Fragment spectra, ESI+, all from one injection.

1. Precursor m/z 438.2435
86.0968;45(C5H12N+) 108.0476;26 120.0815;50(C8H10N+) 122.0694;24 128.1102;39 138.0562;38(C7H8NO2+) 161.0691;25 164.1087;335(C10H14NO+)
165.1114;25 166.0867;32(C9H12NO2+) 168.1014;34(C9H14NO2+) 178.1259;24 194.1192;67(C11H16NO2+) 196.1355;147(C11H18NO2+) 198.0908;27(C13H12NO+) 212.1307;185
214.1467;38 215.0265;34 220.0989;46(C12H14NO3+) 230.1407;458(C11H20NO4+) 231.1431;51 244.0994;115 258.1386;32 265.1552;35(C14H21N2O3+)
279.1718;46 289.1570;24 292.1183;62 310.1301;23 311.1834;25 357.1833;613 358.1871;54 369.1856;29
387.1948;107 405.2027;149 423.2187;47 438.2413;999(C25H32N3O4+ precursor)
Tentative composition C25H32N3O4+. RT 179 s.

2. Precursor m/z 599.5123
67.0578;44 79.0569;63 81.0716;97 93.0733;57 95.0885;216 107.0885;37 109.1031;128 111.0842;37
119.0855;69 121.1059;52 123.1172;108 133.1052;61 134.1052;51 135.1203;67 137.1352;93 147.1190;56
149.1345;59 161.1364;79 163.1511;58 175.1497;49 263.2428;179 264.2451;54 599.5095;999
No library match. No confident formula. Small ions: 149.1345 C11H17+, 109.1031 C8H13+, 81.0716 C6H9+. RT 664 s.

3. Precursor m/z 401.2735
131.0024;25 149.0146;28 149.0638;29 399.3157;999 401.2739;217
Tentative composition C22H38N2NaO3+. This ion alone may not settle the call. Some main peaks are unassigned, so the spectrum may be mixed. RT 457 s.

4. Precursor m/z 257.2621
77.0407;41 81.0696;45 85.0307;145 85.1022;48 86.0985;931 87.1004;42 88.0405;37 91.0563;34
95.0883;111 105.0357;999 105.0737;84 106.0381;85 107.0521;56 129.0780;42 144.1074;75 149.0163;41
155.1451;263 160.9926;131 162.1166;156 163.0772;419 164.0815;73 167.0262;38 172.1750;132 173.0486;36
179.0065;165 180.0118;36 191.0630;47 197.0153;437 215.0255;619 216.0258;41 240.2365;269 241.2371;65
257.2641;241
Tentative composition C15H33N2O+. A better scan would help confirm this. Some main peaks are unassigned, so the spectrum may be mixed. RT 278 s.

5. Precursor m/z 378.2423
86.1011;63 89.0608;55 105.0370;104 120.0816;999(C8H10N+) 121.0841;65 133.0876;46 150.0666;51(C7H8N3O+) 161.0635;42
207.0543;47(C13H7N2O+) 219.1514;235(C13H19N2O+) 231.1470;47 231.1747;55(C16H23O+)
Ion C20H32N3O4+, likely [M+H]+ of C20H31N3O4; structure open. A better scan would help confirm this. RT 215 s.
Candidates for C20H31N3O4 [M+H]+, with the chance of each: Phe-Ile-Val, CCC(C)C(NC(=O)C(N)Cc1ccccc1)C(=O)NC(C(=O)O)C(C)C (0.08); Phe-Val-Ile, CCC(C)C(NC(=O)C(NC(=O)C(N)Cc1ccccc1)C(C)C)C(=O)O (0.07); Phe-Leu-Val, CC(C)CC(NC(=O)C(N)Cc1ccccc1)C(=O)NC(C(=O)O)C(C)C (0.06); Phe-Val-Leu, CC(C)CC(NC(=O)C(NC(=O)C(N)Cc1ccccc1)C(C)C)C(=O)O (0.05); Val-Phe-Leu, CC(C)CC(NC(=O)C(Cc1ccccc1)NC(=O)C(N)C(C)C)C(=O)O (0.04); not listed (0.70)

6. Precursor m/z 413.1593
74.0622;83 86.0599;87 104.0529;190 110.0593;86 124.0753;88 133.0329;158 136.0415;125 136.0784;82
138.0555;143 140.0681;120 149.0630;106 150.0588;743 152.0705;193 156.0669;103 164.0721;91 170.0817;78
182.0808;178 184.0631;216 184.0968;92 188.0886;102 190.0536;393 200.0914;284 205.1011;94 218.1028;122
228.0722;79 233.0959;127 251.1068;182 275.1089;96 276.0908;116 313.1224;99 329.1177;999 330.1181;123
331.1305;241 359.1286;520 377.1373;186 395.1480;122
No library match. No confident formula. Neutral losses: 2 H2O to 377.1373, 3 H2O to 359.1286, C6H10O5 to 251.1068, C6H12O6 to 233.0959. Small ions: 86.0599 C4H8NO+. RT 26 s.

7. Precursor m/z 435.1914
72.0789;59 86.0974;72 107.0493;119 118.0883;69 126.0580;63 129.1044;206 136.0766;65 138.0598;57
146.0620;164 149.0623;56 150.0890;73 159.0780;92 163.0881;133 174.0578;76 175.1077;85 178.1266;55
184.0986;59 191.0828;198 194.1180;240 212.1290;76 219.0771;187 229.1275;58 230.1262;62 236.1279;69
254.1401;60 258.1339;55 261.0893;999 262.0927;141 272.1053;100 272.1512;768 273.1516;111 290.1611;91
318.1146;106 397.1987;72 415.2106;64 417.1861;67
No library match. Formula candidates: C25H27N2O5+ 0.13. Small ions: 129.1044 C6H13N2O+, 118.0883 C5H12NO2+, 86.0974 C5H12N+. RT 164 s.

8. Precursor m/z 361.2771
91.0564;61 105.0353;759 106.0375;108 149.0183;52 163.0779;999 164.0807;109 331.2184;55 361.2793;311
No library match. Formula candidates: C20H41O3S+ 0.17. RT 504 s.

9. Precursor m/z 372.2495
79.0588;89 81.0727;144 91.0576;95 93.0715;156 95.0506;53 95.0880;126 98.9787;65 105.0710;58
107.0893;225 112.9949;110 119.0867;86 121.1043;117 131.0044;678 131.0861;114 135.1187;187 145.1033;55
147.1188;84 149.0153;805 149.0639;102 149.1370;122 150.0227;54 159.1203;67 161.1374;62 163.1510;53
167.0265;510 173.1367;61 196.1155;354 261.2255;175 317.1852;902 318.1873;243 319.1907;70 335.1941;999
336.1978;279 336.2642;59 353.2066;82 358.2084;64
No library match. No confident formula. Small ions: 135.1187 C10H15+, 93.0715 C7H9+. RT 435 s.

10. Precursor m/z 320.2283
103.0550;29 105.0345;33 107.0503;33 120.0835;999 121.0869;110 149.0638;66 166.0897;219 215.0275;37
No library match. Formula candidates: C16H34NO3S+ 0.09. RT 381 s.

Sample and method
Organism or sample type: Homo sapiens
Instrument: maXis
Preparation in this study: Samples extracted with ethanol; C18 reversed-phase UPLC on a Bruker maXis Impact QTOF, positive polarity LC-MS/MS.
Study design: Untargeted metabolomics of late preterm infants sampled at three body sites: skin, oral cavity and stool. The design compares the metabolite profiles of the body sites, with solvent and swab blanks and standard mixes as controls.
Sample metadata: material: feces; method: C18 RP-UPLC maXis Impact positive mode; clinical group: healthy late preterm infant
Tags: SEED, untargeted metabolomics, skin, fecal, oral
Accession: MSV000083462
